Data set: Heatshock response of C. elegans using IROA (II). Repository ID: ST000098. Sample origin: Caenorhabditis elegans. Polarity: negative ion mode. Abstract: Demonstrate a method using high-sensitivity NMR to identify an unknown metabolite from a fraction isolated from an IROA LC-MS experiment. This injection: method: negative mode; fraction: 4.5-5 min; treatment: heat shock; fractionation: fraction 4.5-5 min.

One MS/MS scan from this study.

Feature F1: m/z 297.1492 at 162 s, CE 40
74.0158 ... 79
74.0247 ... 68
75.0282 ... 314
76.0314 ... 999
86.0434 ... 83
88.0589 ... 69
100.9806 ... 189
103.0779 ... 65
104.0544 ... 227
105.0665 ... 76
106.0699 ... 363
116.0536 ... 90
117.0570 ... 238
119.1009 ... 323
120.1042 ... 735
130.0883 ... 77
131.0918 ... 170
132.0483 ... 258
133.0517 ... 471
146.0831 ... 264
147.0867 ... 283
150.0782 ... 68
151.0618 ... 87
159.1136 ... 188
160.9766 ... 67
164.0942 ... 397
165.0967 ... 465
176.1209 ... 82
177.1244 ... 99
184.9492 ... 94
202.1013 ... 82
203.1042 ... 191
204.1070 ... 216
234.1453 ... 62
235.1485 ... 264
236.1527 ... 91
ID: No annotation.
